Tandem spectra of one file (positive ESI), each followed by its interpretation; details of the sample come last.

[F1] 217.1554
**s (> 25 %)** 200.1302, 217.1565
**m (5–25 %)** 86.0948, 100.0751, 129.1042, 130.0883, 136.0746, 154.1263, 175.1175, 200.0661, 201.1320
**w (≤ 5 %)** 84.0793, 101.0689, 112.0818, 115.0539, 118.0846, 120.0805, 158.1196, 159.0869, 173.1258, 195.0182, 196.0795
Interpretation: Composition C10H21N2O3+; not identified further. A better scan would help confirm this. Observed at 1.6 min.

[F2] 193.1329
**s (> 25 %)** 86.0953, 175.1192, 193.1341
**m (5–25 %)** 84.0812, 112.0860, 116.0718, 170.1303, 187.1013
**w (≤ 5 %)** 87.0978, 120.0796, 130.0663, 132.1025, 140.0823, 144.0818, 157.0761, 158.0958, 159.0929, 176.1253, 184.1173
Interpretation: C11H17N2O+; most likely C11H16N2O as [M+H]+. No structure assigned. A better scan would help confirm this. Observed at 1.7 min.
Assigned peaks: 84.0812 C5H10N+; 86.0953 C5H12N+; 120.0796 C8H10N+ (C3H7NO lost); 130.0663 C9H8N+ (C2H9NO lost); 158.0958 C11H12N+ (H2O + NH3 lost); 159.0929 C10H11N2+ (CH6O lost); 193.1341 C11H17N2O+ (precursor)

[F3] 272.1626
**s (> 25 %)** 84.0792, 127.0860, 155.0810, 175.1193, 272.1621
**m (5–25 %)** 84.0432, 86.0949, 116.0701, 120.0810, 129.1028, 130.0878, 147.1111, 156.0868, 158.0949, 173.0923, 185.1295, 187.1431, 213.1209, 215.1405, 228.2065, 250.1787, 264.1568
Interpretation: Small ions: 120.0810 C8H10N+, 116.0701 C5H10NO2+. Observed at 1.6 min.

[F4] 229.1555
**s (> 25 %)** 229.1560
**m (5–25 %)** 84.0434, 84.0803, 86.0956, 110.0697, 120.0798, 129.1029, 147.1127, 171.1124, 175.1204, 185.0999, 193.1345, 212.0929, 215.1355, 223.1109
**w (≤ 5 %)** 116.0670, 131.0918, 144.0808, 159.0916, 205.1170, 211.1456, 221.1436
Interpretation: Ion formula probably C11H21N2O3+. Likely class: Carboxylic acids and derivatives. May be an in-source fragment. Observed at 1.6 min.
Assigned peaks: 84.0434 C4H6NO+; 84.0803 C5H10N+; 86.0956 C5H12N+; 120.0798 C8H10N+; 129.1029 C6H13N2O+; 144.0808 C10H10N+ (CH11NO3 lost); 147.1127 C6H15N2O2+ (C5H6O lost); 159.0916 C10H11N2+ (CH10O3 lost); 171.1124 C8H15N2O2+ (C3H6O lost); 193.1345 C11H17N2O+ (2 H2O lost); 211.1456 C11H19N2O2+ (H2O lost); 229.1560 C11H21N2O3+ (precursor)

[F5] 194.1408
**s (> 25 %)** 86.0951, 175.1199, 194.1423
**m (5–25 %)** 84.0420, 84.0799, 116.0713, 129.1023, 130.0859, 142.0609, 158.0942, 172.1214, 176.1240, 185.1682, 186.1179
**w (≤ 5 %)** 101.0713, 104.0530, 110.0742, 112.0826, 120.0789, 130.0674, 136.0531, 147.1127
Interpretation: Unassigned. Observed at 1.5 min.

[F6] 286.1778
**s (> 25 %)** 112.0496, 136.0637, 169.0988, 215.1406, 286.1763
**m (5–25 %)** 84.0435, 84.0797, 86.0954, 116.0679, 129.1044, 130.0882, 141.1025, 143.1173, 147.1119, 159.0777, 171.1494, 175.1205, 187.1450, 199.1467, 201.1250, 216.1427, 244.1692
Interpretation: C13H24N3O4+; most likely C13H23N3O4 as [M+H]+. No structure assigned. Observed at 1.6 min.
Assigned peaks: 84.0435 C4H6NO+; 84.0797 C5H10N+; 86.0954 C5H12N+; 112.0496 C4H6N3O+; 141.1025 C7H13N2O+; 143.1173 C7H15N2O+; 147.1119 C6H15N2O2+; 159.0777 C6H11N2O3+; 171.1494 C9H19N2O+; 187.1450 C9H19N2O2+ (C4H5NO2 lost); 201.1250 C9H17N2O3+ (C4H7NO lost); 215.1406 C10H19N2O3+ (C3H5NO lost); 286.1763 C13H24N3O4+ (precursor)
Possible structures for C13H23N3O4 [M+H]+ (probability): Ala-Pro-Val, CC(N)C(=O)N1CCCC1C(=O)NC(C(=O)O)C(C)C 0.24; something else 0.76

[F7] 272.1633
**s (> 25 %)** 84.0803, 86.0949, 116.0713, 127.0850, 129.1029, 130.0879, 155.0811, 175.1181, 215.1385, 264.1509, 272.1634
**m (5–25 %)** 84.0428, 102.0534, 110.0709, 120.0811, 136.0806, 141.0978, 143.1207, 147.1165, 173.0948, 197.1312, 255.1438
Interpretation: Precursor loses C2H5NO2 to 197.1312, C5H7NO3 to 143.1207. Small ions: 147.1165 C11H15+, 120.0811 C8H10N+, 116.0713 C5H10NO2+, 84.0803 C5H10N+. Observed at 1.5 min.

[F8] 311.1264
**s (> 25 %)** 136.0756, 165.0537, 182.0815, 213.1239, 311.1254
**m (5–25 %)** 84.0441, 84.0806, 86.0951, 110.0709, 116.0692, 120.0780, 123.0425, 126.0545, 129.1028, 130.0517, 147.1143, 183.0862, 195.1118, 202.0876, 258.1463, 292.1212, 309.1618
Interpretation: Likely Glutamyltyrosine, NC(CCC(=O)NC(Cc1ccc(O)cc1)C(=O)O)C(=O)O (C14H18N2O6, [M+H]+). Likely class: Carboxylic acids and derivatives. Observed at 1.6 min.
Assigned peaks: 84.0441 C4H6NO+; 84.0806 C5H10N+; 126.0545 C6H8NO2+; 129.1028 C6H13N2O+; 136.0756 C8H10NO+ tyrosine immonium; 165.0537 C9H9O3+ from *C(Cc1ccc(O)cc1)C(=O)O; 182.0815 C9H12NO3+ from *NC(Cc1ccc(O)cc1)C(=O)O; 195.1118 C10H15N2O2+; 202.0876 C12H12NO2+; 213.1239 C10H17N2O3+ (C4H2O3 lost); 311.1254 C14H19N2O6+ (precursor)
Possible structures for C14H18N2O6 [M+H]+ (probability): Glutamyltyrosine, NC(CCC(=O)NC(Cc1ccc(O)cc1)C(=O)O)C(=O)O 0.80; something else 0.20

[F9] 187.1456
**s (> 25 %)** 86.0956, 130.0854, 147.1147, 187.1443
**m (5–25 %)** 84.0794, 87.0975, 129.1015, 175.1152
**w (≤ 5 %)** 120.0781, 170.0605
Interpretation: Composition C9H19N2O2+; not identified further. A better scan would help confirm this. Observed at 1.7 min.
Assigned peaks: 86.0956 C5H12N+; 129.1015 C6H13N2O+ (C3H6O lost); 130.0854 C6H12NO2+ (C3H7N lost); 187.1443 C9H19N2O2+ (precursor)

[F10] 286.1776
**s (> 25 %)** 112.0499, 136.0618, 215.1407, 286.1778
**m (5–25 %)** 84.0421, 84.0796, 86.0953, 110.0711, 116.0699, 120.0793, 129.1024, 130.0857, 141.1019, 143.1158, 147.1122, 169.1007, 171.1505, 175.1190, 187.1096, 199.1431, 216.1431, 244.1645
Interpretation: [M+H]+ of C13H23N3O4; a weak lead is Ala-Pro-Val, CC(N)C(=O)N1CCCC1C(=O)NC(C(=O)O)C(C)C or something close to it. Likely class: Carboxylic acids and derivatives. A better scan would help confirm this. Observed at 1.6 min.
Assigned peaks: 84.0796 C5H10N+; 86.0953 C5H12N+; 110.0711 C5H8N3+; 112.0499 C4H6N3O+; 116.0699 C5H10NO2+; 129.1024 C6H13N2O+; 130.0857 C6H12NO2+; 136.0618 C4H10NO4+; 141.1019 C7H13N2O+; 147.1122 C6H15N2O2+; 171.1505 C9H19N2O+; 199.1431 C10H19N2O2+ (C3H5NO2 lost); 215.1407 C10H19N2O3+ (C3H5NO lost); 244.1645 C11H22N3O3+ (C2H2O lost); 286.1778 C13H24N3O4+ (precursor)
Possible structures for C13H23N3O4 [M+H]+ (probability): Ala-Pro-Val, CC(N)C(=O)N1CCCC1C(=O)NC(C(=O)O)C(C)C 0.58; something else 0.42

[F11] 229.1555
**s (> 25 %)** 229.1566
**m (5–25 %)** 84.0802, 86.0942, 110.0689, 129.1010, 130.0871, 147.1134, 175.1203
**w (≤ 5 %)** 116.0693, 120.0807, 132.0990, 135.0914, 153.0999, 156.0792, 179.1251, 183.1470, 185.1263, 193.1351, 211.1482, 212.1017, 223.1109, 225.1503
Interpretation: Ion formula probably C11H21N2O3+. Likely class: Carboxylic acids and derivatives. May be an in-source fragment. Observed at 1.6 min.
Assigned peaks: 84.0802 C5H10N+; 116.0693 C5H10NO2+; 120.0807 C8H10N+; 129.1010 C6H13N2O+; 130.0871 C6H12NO2+ (C5H9NO lost); 135.0914 C8H11N2+ (C3H10O3 lost); 147.1134 C6H15N2O2+ (C5H6O lost); 193.1351 C11H17N2O+ (2 H2O lost); 229.1566 C11H21N2O3+ (precursor)

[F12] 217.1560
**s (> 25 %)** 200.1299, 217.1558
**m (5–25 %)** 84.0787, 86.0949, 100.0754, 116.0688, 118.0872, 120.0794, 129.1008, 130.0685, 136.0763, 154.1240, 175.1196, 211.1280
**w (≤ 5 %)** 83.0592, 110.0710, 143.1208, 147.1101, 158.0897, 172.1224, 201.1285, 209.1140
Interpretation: Composition C10H21N2O3+; not identified further. A better scan would help confirm this. Observed at 1.6 min.

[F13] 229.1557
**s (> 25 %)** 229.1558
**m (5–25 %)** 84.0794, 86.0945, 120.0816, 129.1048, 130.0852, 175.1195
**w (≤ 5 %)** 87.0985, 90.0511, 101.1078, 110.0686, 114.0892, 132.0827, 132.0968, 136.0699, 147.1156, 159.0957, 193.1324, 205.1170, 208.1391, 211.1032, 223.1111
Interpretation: Ion formula probably C11H21N2O3+. May be an in-source fragment. Observed at 1.6 min.

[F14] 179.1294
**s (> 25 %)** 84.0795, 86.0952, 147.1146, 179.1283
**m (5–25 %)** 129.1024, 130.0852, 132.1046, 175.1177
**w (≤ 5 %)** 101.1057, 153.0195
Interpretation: Small ions: 86.0952 C5H12N+, 84.0795 C5H10N+. Observed at 1.6 min.

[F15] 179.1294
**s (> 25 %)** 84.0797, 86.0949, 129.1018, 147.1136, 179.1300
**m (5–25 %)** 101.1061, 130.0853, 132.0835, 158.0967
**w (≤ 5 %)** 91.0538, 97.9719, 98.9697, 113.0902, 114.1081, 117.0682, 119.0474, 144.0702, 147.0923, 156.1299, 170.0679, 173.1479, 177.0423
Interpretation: Small ions: 101.1061 C5H13N2+, 84.0797 C5H10N+. Observed at 1.5 min.

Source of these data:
Organism or sample type: Mus musculus
Instrument: maXis
Sample metadata: health: obese no IgA; method: reverse phase C18, ESI positive, maXis Impact HD; time: 11 months; antibiotics: none; material: feces; treatment: high-fat diet; extract: ethanol-water (9:1); genotype: Iga knockout; strain: C57Bl/6
Study: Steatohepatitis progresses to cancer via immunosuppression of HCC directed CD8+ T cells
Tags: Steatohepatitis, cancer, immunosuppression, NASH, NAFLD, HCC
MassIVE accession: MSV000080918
